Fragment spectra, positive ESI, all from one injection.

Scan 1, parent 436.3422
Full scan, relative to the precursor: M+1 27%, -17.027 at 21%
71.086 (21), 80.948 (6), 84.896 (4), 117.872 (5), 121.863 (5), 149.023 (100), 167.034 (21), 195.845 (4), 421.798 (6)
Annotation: Ion C26H46NO4+, likely [M+NH4]+ of C26H42O4; structure open. Likely class: Benzene and substituted derivatives. Confidence 0.92. Observed at 457 s. Collision energy 30.
Ranked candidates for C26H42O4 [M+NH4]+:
11% Dinonyl phthalate, CCCCCCCCCOC(=O)c1ccccc1C(=O)OCCCCCCCCC
5% Octyl decyl phthalate, CCCCCCCCCCOC(=O)c1ccccc1C(=O)OCCCCCCCC
4% 1-O-heptyl 2-O-undecyl benzene-1,2-dicarboxylate, CCCCCCCCCCCOC(=O)c1ccccc1C(=O)OCCCCCCC
3% bis(2-ethylheptyl) benzene-1,2-dicarboxylate, CCCCCC(CC)COC(=O)c1ccccc1C(=O)OCC(CC)CCCCC
77% other
Annotated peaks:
m/z 167.034 C8H7O4+
m/z 149.023 C8H5O3+
m/z 71.086 C5H11+

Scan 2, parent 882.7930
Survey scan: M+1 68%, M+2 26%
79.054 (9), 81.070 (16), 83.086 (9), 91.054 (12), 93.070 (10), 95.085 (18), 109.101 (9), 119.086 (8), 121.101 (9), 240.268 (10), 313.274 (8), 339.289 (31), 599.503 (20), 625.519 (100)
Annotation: Best ion formula, uncertain: C57H104NO5+. Confidence 0.55. Observed at 640 s. Collision energy 30.
Annotated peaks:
m/z 625.519 C41H69O4+
m/z 599.503 C39H67O4+
m/z 339.289 C21H39O3+
m/z 313.274 C19H37O3+
m/z 240.268 C16H34N+
m/z 121.101 C9H13+
m/z 119.086 C9H11+
m/z 109.101 C8H13+
m/z 95.085 C7H11+
m/z 93.070 C7H9+
m/z 91.054 C7H7+
m/z 83.086 C6H11+
m/z 81.070 C6H9+
m/z 79.054 C6H7+

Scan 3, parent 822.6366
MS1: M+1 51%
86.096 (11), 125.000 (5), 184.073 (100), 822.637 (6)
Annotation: Probably PC O-40:5, C48H88NO7P, as [M+H]+. Confidence 0.88. Observed at 341 s. Collision energy 30.
Annotated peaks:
m/z 822.637 C48H89NO7P+ precursor
m/z 184.073 C5H15NO4P+
m/z 125.000 C2H6O4P+
m/z 86.096 C5H12N+

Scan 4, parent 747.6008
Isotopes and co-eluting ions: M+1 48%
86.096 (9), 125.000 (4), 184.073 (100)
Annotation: Ion C41H84N2O7P+, likely [M+H]+ of C41H83N2O7P; structure open. Confidence 0.88. Observed at 263 s. Collision energy 30.
Annotated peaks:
m/z 184.073 C5H15NO4P+
m/z 125.000 C2H6O4P+
m/z 86.096 C5H12N+

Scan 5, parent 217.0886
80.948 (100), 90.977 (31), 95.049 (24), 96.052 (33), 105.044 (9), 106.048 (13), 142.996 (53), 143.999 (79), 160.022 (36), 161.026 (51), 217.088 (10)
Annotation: Precursor loses C4H8 to 161.026. By mass alone: 95.049 C6H7O+. Observed at 714 s. Collision energy 30.

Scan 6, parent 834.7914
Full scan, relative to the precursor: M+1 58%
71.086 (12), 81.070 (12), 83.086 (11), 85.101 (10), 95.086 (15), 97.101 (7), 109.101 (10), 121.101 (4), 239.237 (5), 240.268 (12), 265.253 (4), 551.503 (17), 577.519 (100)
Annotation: Best ion formula, uncertain: C53H104NO5+. Observed at 669 s. Collision energy 30.
Annotated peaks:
m/z 577.519 C37H69O4+
m/z 551.503 C35H67O4+
m/z 265.253 C18H33O+
m/z 240.268 C16H34N+
m/z 239.237 C16H31O+
m/z 121.101 C9H13+
m/z 109.101 C8H13+
m/z 97.101 C7H13+
m/z 95.086 C7H11+
m/z 85.101 C6H13+
m/z 83.086 C6H11+
m/z 81.070 C6H9+
m/z 71.086 C5H11+

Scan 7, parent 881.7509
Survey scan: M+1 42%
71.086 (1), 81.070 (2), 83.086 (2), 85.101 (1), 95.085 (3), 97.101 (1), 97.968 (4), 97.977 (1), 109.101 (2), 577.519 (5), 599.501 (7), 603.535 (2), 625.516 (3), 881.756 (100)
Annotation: By mass alone: 109.101 C8H13+, 97.101 C7H13+, 95.085 C7H11+, 85.101 C6H13+, 83.086 C6H11+, 81.070 C6H9+, 71.086 C5H11+. Observed at 644 s. Collision energy 30.

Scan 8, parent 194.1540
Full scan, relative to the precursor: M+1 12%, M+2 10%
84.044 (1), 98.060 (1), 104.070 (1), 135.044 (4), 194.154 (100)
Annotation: Best ion formula, uncertain: C12H20NO+. The call may need more than this one scan. Observed at 387 s. Collision energy 30.

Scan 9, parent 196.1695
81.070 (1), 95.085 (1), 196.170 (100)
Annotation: The ion is C12H22NO+. Confidence 1.00. The spectrum may be mixed. Observed at 292 s. Collision energy 30.
Annotated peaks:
m/z 196.170 C12H22NO+ precursor
m/z 95.085 C7H11+
m/z 81.070 C6H9+

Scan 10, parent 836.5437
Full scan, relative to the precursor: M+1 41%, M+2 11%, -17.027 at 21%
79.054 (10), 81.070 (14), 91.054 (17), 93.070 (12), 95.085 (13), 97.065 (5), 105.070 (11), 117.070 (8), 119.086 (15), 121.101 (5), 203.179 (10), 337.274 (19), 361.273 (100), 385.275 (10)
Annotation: A weak lead: PS 40:6, C46H78NO10P, [M+H]+. Confidence 0.52. Observed at 227 s. Collision energy 30.
Annotated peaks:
m/z 361.273 C23H37O3+
m/z 337.274 C21H37O3+
m/z 203.179 C15H23+
m/z 121.101 C9H13+
m/z 119.086 C9H11+
m/z 117.070 C9H9+
m/z 105.070 C8H9+
m/z 97.065 C6H9O+
m/z 95.085 C7H11+
m/z 93.070 C7H9+
m/z 91.054 C7H7+
m/z 81.070 C6H9+
m/z 79.054 C6H7+

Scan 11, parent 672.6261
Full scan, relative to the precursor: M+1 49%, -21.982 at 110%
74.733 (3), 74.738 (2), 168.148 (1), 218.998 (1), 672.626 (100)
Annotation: The ion is C42H83NNaO3+. This ion alone may not settle the call. Observed at 492 s. Collision energy 30.

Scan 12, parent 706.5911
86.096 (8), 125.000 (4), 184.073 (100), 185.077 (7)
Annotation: The ion is C39H82N2O6P+. The selected precursor is its M+1 isotope peak. Confidence 0.90. The spectrum may be mixed. Observed at 288 s. Collision energy 30.

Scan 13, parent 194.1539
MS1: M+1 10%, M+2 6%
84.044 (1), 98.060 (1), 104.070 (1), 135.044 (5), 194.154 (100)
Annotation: Best ion formula, uncertain: C12H20NO+. The call may need more than this one scan. Observed at 274 s. Collision energy 30.

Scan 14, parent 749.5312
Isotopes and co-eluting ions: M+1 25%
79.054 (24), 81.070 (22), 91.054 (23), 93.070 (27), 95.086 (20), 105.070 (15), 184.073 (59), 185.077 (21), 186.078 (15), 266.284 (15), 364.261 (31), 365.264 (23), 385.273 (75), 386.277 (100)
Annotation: The ion is C43H75NO7P+. Likely class: Glycerophospholipids. The selected precursor is its M+1 isotope peak. Confidence 0.98. Observed at 305 s. Collision energy 30.

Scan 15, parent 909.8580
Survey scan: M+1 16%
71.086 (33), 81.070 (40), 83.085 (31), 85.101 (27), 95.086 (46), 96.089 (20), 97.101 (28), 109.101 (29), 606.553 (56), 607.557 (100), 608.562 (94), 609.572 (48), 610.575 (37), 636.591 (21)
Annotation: By mass alone: 109.101 C8H13+, 97.101 C7H13+, 95.086 C7H11+, 85.101 C6H13+, 83.085 C6H11+, 81.070 C6H9+, 71.086 C5H11+. Observed at 688 s. Collision energy 30.

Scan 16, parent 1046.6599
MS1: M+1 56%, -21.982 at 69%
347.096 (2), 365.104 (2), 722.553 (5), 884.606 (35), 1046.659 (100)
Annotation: Tentatively iGb3Cer d18:1/16:0, CCCCCCCCCCCCCC=CC(O)C(COC1OC(CO)C(OC2OC(CO)C(O)C(OC3OC(CO)C(O)C(O)C3O)C2O)C(O)C1O)NC(=O)CCCCCCCCCCCCCCC or a related isomer (C52H97NO18, [M+Na]+). Likely class: Sphingolipids. Confidence 0.52. Observed at 271 s. Collision energy 30.
Ranked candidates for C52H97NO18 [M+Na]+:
8% CCCCCCCCCCCCCC=CC(O)C(COC1OC(CO)C(OC2OC(CO)C(OC3OC(CO)C(O)C(O)C3O)C(O)C2O)C(O)C1O)NC(=O)CCCCCCCCCCCCCCC
4% iGb3Cer d18:1/16:0, CCCCCCCCCCCCCC=CC(O)C(COC1OC(CO)C(OC2OC(CO)C(O)C(OC3OC(CO)C(O)C(O)C3O)C2O)C(O)C1O)NC(=O)CCCCCCCCCCCCCCC
88% other
Annotated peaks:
m/z 1046.659 C52H97NNaO18+ precursor
m/z 884.606 C46H87NNaO13+
m/z 722.553 C40H77NNaO8+
m/z 347.096 C12H20NaO10+

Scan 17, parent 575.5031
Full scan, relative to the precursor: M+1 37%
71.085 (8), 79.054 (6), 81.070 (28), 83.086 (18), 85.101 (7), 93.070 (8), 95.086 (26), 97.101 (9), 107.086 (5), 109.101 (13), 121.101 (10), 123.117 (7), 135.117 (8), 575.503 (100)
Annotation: Ion C37H67O4+, likely [M+H-H2O]+ of C37H68O5; structure open. Likely class: Glycerolipids. Confidence 0.91. Observed at 261 s. Collision energy 30.
Annotated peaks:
m/z 575.503 C37H67O4+ precursor
m/z 135.117 C10H15+
m/z 123.117 C9H15+
m/z 121.101 C9H13+
m/z 109.101 C8H13+
m/z 107.086 C8H11+
m/z 97.101 C7H13+
m/z 95.086 C7H11+
m/z 93.070 C7H9+
m/z 85.101 C6H13+
m/z 83.086 C6H11+
m/z 81.070 C6H9+
m/z 79.054 C6H7+
m/z 71.085 C5H11+

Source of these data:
Organism: Homo sapiens
Acquired on: Thermo Q Exactive HF hybrid Orbitrap
Method: reversed phase C18, positive mode
Material: iPSC-derived cardiomyocytes
Mass range: lowmz
Time: 12 days
Treatment: fatty acid supplementation
Genotype: HADHA mutant
Data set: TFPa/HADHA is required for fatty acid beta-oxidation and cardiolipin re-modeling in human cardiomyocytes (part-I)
